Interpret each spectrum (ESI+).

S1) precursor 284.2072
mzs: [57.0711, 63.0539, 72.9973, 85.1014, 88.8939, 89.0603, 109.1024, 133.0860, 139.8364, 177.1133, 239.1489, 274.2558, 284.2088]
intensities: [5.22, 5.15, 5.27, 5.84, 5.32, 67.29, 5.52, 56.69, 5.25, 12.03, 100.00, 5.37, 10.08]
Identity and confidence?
Mass differences fit C2H7N to 239.1489. Fragments: 239.1489 C10H23O6+, 133.0860 C6H13O3+, 89.0603 C4H9O2+. Tentatively 3,6,9,12,15-Pentaoxaheptadecan-1-ol, CCOCCOCCOCCOCCOCCO (C12H26O6, [M+NH4]+). (p = 0.53). Retention time: 0.7 min.
Ranked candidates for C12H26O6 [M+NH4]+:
- 3,6,9,12,15-Pentaoxaheptadecan-1-ol, CCOCCOCCOCCOCCOCCO (53%)
- none of these (47%)

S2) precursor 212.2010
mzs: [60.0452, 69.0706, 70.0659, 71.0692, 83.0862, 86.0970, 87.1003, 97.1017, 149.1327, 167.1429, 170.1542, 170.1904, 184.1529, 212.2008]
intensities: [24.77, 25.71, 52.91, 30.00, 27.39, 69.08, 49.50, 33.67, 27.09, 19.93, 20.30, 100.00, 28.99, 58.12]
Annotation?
Mass differences fit C2H2O to 170.1904, C3H6 to 170.1542, C2H7N to 167.1429. Main product ions: 170.1904 C11H24N+, 149.1327 C11H17+, 97.1017 C7H13+, 86.0970 C5H12N+, 83.0862 C6H11+, 70.0659 C4H8N+. Likely formula C13H25NO ([M+H]+, ion C13H26NO+). (p = 0.79). Retention time: 1.5 min.
Ranked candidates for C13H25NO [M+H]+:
- N-undec-10-enylacetamide, C=CCCCCCCCCCNC(C)=O (43%)
- none of these (57%)

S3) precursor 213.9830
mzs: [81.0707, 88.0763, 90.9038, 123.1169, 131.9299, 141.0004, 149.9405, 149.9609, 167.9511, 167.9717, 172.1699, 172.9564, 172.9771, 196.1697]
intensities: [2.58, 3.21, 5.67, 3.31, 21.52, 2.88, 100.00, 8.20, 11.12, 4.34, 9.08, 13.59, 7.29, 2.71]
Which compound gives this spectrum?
Likely inorganic or metal-containing ion. (p = 0.80). Retention time: 0.9 min.

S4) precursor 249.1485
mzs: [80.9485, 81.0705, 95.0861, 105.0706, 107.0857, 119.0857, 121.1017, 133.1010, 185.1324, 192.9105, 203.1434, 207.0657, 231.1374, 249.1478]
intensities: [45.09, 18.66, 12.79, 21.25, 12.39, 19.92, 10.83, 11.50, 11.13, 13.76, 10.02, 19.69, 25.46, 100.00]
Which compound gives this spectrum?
Mass differences fit H2O to 231.1374, CH2O2 to 203.1434, CH2O2 + H2O to 185.1324. Fragment formulas: 119.0857 C9H11+, 105.0706 C8H9+, 95.0861 C7H11+, 81.0705 C6H9+. The ion is C15H21O3+. (p = 1.00). Retention time: 1.1 min.

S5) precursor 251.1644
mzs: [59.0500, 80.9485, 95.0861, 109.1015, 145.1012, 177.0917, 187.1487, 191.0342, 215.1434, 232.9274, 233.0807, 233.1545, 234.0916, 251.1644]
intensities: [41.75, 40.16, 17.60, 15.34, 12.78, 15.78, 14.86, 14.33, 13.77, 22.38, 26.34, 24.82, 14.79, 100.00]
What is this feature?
Mass differences fit H2O to 233.1545, 2 H2O to 215.1434, CH2O2 + H2O to 187.1487. Small ions: 145.1012 C11H13+, 109.1015 C8H13+, 95.0861 C7H11+. No formula scored well. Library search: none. Retention time: 1.3 min.

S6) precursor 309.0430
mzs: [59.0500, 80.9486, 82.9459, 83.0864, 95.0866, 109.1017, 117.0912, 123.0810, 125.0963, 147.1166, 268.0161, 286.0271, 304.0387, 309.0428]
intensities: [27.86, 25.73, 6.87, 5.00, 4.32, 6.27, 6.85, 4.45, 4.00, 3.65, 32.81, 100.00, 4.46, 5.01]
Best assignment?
No formula scored well. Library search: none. Retention time: 0.4 min.

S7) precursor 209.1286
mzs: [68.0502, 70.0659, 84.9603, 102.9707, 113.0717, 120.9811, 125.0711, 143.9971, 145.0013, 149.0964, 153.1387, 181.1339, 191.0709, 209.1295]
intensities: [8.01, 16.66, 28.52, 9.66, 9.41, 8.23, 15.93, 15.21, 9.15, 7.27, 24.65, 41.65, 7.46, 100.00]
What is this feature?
Mass differences fit CO to 181.1339. Tentative composition C11H17N2O2+. A better scan would help confirm this. (p = 0.89). Retention time: 1.7 min.

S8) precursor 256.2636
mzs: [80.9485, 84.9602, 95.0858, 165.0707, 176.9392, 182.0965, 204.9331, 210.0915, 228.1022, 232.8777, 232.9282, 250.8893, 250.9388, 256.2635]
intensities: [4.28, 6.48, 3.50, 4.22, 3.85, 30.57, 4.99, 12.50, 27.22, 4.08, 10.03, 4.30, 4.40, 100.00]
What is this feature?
Tentative composition C16H34NO+. This spectrum alone may not be enough to confirm it. Retention time: 0.7 min.

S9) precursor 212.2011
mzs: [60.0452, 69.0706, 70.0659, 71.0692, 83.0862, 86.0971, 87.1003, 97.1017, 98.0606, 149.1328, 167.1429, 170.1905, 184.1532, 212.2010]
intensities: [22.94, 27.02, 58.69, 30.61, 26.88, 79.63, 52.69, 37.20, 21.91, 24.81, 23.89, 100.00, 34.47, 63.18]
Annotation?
Mass differences fit C2H2O to 170.1905, C2H7N to 167.1429. Main product ions: 170.1905 C11H24N+, 86.0971 C5H12N+, 70.0659 C4H8N+. Likely formula C13H25NO ([M+H]+, ion C13H26NO+). (p = 0.79). Retention time: 0.8 min.
Ranked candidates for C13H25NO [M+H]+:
- N-undec-10-enylacetamide, C=CCCCCCCCCCNC(C)=O (43%)
- none of these (57%)

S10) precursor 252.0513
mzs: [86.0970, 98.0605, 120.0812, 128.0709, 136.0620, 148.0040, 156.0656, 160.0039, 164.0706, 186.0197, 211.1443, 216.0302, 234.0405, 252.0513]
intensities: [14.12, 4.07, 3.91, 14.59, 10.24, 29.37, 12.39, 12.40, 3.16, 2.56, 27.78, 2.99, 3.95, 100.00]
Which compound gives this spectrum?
Mass differences fit H2O to 234.0405, 2 H2O to 216.0302. Likely TES, O=S(=O)(O)CCNC(CO)(CO)CO (C6H15NO6S, [M+Na]+). This ion alone may not settle the call. (p = 0.88). Retention time: 0.3 min.

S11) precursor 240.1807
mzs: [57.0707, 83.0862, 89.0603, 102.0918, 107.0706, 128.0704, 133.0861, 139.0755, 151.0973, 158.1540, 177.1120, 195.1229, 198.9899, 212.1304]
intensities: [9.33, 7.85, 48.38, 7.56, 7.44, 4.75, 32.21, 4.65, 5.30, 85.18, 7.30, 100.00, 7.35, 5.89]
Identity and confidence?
Mass differences fit C2H7N to 195.1229. The ion is C10H26NO5+. A better scan would help confirm this. (p = 0.96). Retention time: 0.5 min.

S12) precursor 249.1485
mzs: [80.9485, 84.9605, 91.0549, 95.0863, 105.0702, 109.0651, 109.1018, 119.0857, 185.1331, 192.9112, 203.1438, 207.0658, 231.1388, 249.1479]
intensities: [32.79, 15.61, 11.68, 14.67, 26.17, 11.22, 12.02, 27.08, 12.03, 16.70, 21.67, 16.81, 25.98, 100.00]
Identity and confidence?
Mass differences fit H2O to 231.1388, CH2O2 to 203.1438, CH2O2 + H2O to 185.1331. Assigned ions: 119.0857 C9H11+, 105.0702 C8H9+. The ion is C15H21O3+. (p = 1.00). Retention time: 0.2 min.

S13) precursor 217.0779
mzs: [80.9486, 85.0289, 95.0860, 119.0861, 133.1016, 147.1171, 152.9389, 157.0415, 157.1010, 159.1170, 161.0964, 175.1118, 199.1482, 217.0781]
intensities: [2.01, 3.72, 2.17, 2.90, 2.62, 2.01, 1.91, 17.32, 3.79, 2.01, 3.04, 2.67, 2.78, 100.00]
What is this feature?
Tentative composition C13H14OP+. Retention time: 0.8 min.

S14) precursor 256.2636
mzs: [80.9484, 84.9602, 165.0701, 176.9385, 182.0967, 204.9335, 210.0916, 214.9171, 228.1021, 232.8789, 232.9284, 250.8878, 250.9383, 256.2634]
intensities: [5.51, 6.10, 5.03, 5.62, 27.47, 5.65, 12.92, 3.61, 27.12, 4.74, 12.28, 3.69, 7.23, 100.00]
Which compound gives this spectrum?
Tentative composition C16H34NO+. This spectrum alone may not be enough to confirm it. Retention time: 1.5 min.

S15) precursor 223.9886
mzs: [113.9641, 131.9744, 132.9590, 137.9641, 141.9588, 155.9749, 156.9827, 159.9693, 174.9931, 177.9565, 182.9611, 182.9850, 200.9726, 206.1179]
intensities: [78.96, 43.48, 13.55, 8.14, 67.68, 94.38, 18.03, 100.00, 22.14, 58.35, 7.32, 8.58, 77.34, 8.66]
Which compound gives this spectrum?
Likely inorganic or metal-containing ion. (p = 0.80). Retention time: 0.2 min.

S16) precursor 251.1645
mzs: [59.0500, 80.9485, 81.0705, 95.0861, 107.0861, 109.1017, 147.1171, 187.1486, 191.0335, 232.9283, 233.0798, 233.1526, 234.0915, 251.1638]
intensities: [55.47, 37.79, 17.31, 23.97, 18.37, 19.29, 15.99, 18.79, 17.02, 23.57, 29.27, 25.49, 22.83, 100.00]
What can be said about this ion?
Mass differences fit CH2O2 + H2O to 187.1486. Small ions: 109.1017 C8H13+, 107.0861 C8H11+, 95.0861 C7H11+. No formula scored well. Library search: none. Retention time: 0.2 min.

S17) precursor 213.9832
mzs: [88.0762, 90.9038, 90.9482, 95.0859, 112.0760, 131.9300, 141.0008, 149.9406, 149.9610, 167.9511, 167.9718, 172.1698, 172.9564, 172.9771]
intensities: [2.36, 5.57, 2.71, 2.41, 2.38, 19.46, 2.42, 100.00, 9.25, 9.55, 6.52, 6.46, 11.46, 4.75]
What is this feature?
Likely inorganic or metal-containing ion. (p = 0.80). Retention time: 0.1 min.

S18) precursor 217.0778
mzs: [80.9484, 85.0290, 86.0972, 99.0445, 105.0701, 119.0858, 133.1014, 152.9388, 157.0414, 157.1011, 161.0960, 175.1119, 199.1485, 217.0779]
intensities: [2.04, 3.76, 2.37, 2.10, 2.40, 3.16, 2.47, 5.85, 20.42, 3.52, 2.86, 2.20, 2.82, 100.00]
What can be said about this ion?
Small ions: 157.1011 C12H13+, 105.0701 C8H9+, 86.0972 C5H12N+. No formula scored well. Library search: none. Retention time: 0.4 min.

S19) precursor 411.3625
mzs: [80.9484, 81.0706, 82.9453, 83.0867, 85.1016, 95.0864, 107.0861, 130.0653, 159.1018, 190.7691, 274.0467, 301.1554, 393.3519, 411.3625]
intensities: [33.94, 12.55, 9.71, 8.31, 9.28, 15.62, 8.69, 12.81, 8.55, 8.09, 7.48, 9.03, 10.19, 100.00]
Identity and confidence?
Mass differences fit H2O to 393.3519. Tentative composition C29H47O+. This ion alone may not settle the call. Retention time: 1.4 min.

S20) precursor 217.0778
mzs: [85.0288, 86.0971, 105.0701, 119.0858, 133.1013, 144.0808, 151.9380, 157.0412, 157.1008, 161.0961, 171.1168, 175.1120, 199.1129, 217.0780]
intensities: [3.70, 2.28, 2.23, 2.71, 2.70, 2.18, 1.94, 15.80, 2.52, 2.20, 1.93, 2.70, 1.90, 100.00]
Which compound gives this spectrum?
Small ions: 144.0808 C10H10N+, 105.0701 C8H9+, 86.0971 C5H12N+. No formula scored well. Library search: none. Retention time: 1.4 min.

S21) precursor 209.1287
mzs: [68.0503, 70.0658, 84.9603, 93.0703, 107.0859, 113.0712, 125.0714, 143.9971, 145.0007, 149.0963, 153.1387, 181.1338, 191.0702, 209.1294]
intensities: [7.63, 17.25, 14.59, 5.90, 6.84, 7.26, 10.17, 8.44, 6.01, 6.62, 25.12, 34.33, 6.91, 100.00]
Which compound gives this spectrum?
Mass differences fit CO to 181.1338. Tentative composition C11H17N2O2+. A better scan would help confirm this. (p = 0.89). Retention time: 0.5 min.

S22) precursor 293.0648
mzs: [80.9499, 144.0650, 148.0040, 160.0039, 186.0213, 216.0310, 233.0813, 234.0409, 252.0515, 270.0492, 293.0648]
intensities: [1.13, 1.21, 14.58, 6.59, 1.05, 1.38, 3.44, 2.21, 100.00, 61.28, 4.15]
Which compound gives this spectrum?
Likely metal adduct ion. (p = 0.50). Retention time: 0.3 min.

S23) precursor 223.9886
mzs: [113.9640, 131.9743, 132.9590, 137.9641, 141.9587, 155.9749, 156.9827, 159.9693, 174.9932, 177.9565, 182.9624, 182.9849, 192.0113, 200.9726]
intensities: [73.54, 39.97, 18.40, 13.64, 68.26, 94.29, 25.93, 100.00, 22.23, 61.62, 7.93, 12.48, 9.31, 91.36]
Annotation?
Likely inorganic or metal-containing ion. (p = 0.80). Retention time: 0.8 min.

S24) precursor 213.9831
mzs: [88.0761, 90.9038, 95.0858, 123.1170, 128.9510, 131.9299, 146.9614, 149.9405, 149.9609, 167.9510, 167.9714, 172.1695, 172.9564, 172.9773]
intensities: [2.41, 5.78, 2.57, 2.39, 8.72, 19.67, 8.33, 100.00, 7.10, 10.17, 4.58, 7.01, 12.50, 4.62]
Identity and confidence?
Likely inorganic or metal-containing ion. (p = 0.80). Retention time: 0.5 min.

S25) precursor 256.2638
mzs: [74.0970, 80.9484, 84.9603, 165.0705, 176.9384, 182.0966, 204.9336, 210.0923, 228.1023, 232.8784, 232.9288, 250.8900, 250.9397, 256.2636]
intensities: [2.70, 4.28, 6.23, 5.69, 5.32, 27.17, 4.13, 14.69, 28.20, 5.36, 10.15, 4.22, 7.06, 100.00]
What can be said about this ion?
Tentative composition C16H34NO+. This spectrum alone may not be enough to confirm it. Retention time: 0.2 min.

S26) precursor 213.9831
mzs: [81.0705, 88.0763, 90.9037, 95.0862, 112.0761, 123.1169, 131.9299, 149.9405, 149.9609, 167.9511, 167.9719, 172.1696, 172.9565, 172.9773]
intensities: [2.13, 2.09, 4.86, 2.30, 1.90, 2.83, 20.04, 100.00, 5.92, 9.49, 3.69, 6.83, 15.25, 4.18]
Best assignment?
Likely inorganic or metal-containing ion. (p = 0.80). Retention time: 1.7 min.

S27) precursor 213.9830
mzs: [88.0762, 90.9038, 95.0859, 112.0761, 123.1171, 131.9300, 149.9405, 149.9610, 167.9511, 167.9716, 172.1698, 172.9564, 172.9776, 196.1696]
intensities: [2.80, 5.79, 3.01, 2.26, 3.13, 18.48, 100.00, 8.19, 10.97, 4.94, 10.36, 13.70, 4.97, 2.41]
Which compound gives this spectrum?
Likely inorganic or metal-containing ion. (p = 0.80). Retention time: 1.3 min.

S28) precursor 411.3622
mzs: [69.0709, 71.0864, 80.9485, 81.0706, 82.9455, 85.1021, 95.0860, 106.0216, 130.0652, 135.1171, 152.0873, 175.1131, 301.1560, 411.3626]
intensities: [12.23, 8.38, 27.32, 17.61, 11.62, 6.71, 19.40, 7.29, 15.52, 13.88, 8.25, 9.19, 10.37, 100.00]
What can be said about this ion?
The ion is C29H47O+. A better scan would help confirm this. (p = 0.95). Retention time: 0.8 min.
Ranked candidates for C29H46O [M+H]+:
- CCC(C=CC(C)C1CCC2C3CC(=O)C45CC4CCC5(C)C3CCC12C)C(C)C (12%)
- 4,4-Dimethylcholesta-8,14,24-trienol, CC(C)=CCCC(C)C1CC=C2C3=C(CCC21C)C1(C)CCC(O)C(C)(C)C1CC3 (8%)
- 4alpha-methyl-5alpha-ergosta-8,14,24(28)-trien-3beta-ol, C=C(CCC(C)C1CC=C2C3=C(CCC21C)C1(C)CCC(O)C(C)C1CC3)C(C)C (8%)
- CCC(C=CC(C)C1CCC2C3CC(=O)C4CC=CCC4(C)C3CCC12C)C(C)C (8%)
- CCC(C=CC(C)C1CCC2C3CC(=O)C4=CCCCC4(C)C3CCC12C)C(C)C (4%)
- none of these (60%)

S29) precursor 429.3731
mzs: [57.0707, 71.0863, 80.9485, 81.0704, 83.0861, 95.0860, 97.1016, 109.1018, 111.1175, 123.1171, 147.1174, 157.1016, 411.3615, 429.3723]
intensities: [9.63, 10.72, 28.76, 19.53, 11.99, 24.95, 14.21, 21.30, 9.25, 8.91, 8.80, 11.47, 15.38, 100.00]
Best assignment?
Main product ions: 109.1018 C8H13+, 95.0860 C7H11+. Likely formula C29H48O2 ([M+H]+, ion C29H49O2+). (p = 0.78). Retention time: 0.3 min.
Ranked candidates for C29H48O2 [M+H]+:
- Stigmastane-3,6-dione, CCC(CCC(C)C1CCC2C3CC(=O)C4CC(=O)CCC4(C)C3CCC12C)C(C)C (11%)
- CCC(CCC(C)C1CCC2C3C(=O)C=C4CC(O)CCC4(C)C3CCC12C)C(C)C (11%)
- CCC(CCC(C)C1CCC2C3C(C=O)=C4CC(O)CCC4(C)C3CCC12C)C(C)C (7%)
- CCC(CCC(C)C1CCC2C3CC(=O)C4(O)CC=CCC4(C)C3CCC12C)C(C)C (6%)
- CCC(CCC(C)C1CCC2C3COC(=O)C4CC=CCC4(C)C3CCC12C)C(C)C (3%)
- none of these (62%)

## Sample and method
Acquired on: Q Exactive
Material: phenylalanine-conjugated bile acid standard
Run type: standard
Title: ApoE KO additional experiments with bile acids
Keywords: Fecal, Mice, Bile acids
MassIVE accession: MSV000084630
